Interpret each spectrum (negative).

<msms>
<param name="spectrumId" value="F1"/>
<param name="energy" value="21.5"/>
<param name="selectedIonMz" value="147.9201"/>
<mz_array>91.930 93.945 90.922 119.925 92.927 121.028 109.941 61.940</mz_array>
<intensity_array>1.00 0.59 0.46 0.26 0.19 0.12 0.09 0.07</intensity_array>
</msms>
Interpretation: Reads as inorganic or metal-containing ion. RT = 107 s

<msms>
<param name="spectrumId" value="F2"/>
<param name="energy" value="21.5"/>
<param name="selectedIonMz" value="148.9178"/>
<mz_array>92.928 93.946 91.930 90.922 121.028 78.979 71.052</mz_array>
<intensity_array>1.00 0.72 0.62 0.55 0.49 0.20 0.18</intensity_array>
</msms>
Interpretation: Reads as inorganic or metal-containing ion. RT = 107 s

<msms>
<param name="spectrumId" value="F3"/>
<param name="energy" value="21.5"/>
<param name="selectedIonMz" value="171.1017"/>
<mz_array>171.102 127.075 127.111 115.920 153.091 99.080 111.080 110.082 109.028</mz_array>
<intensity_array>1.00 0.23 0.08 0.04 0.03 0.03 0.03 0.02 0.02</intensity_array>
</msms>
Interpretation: Mass differences fit H2O to 153.091, CO2 to 127.111, C2H4O2 to 111.080. No confident formula. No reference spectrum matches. RT = 108 s

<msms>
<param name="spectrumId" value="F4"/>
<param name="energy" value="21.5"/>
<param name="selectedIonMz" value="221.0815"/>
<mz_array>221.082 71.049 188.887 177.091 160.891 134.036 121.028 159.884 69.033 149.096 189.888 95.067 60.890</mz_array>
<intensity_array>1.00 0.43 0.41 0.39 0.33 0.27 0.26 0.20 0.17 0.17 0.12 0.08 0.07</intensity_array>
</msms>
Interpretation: [M-H]- of C12H14O4; best candidate, uncertain: Monobutyl phthalate, CCCCOC(=O)c1ccccc1C(=O)O. The spectrum may be mixed. RT = 108 s

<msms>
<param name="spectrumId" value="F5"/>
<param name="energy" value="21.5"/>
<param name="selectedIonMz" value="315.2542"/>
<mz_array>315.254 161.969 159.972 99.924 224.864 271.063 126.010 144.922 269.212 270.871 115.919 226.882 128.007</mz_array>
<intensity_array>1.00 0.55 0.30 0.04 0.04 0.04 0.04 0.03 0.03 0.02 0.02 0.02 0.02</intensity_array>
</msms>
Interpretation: Best ion formula, uncertain: C18H35O4-. A better scan would help confirm this. The spectrum may be mixed. RT = 108 s

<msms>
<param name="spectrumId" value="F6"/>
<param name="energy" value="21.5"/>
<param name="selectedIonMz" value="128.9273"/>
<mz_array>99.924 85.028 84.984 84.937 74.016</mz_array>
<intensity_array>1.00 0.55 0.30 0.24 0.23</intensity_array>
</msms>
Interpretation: Reads as inorganic or metal-containing ion. The spectrum may be mixed. RT = 108 s

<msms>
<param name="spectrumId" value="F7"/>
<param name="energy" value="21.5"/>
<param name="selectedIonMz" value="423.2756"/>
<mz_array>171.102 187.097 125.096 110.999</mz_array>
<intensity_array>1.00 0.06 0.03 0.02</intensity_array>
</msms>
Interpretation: Ion formula C24H39O6-; adduct and structure open. A better scan would help confirm this. RT = 108 s.
Peaks: 187.097 = C9H15O4-; 171.102 = C9H15O3-

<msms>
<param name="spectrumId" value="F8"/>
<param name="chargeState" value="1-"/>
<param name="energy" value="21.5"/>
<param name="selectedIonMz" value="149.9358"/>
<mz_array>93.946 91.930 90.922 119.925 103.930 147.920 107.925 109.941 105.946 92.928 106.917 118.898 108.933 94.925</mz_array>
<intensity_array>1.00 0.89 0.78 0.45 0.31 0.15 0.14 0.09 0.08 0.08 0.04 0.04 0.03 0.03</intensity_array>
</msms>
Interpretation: Reads as inorganic or metal-containing ion. RT = 108 s

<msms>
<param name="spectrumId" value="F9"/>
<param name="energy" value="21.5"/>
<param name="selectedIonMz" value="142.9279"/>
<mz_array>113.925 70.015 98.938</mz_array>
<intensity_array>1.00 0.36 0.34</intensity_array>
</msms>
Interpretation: Reads as inorganic or metal-containing ion. RT = 109 s

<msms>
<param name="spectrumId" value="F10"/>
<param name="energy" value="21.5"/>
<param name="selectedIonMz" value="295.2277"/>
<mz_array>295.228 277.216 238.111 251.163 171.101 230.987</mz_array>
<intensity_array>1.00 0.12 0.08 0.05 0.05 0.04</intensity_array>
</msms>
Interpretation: Tentatively the lipid FA 18:2;O (C18H32O3, [M-H]-). The spectrum may be mixed. RT = 109 s

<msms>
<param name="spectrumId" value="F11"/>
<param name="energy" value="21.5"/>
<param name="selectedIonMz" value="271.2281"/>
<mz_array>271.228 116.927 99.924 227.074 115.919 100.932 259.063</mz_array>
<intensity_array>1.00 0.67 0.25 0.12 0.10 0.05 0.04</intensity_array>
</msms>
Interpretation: Reads as inorganic or metal-containing ion. The spectrum may be mixed. RT = 109 s

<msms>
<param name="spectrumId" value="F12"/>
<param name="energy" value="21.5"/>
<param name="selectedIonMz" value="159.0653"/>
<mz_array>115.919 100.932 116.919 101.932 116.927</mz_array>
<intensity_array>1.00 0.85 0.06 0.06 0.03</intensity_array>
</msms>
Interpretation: Reads as inorganic or metal-containing ion. The spectrum may be mixed. RT = 110 s

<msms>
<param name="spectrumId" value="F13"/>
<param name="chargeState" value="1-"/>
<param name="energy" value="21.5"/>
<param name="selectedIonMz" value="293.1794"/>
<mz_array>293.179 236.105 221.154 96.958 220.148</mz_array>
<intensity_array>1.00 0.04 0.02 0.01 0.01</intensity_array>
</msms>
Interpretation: Likely Myristyl sulfate, CCCCCCCCCCCCCCOS(=O)(=O)O or a close isomer (C14H30O4S, [M-H]-). RT = 110 s

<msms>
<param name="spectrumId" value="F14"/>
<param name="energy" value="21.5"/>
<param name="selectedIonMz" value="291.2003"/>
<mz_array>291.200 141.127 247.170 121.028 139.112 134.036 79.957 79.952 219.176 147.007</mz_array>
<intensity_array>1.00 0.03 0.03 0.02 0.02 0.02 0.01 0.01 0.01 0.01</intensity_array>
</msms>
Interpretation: Best ion formula, uncertain: C15H31O3S-. RT = 110 s

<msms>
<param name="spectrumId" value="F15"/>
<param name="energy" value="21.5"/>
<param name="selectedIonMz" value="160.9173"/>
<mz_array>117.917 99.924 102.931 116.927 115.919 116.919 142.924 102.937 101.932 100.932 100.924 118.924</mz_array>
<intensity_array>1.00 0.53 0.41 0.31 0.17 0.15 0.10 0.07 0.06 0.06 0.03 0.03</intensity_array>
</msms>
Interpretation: Reads as inorganic or metal-containing ion. The spectrum may be mixed. RT = 111 s

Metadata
Organism or sample type: Solanum lycopersicum
Acquired on: Thermo Q Exactive Plus Orbitrap
Extract: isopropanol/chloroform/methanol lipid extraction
Treatment: hypoxia (48 h waterlogging)
Strain: Moneymaker
Method: C30 reversed phase, negative mode
Material: roots
Run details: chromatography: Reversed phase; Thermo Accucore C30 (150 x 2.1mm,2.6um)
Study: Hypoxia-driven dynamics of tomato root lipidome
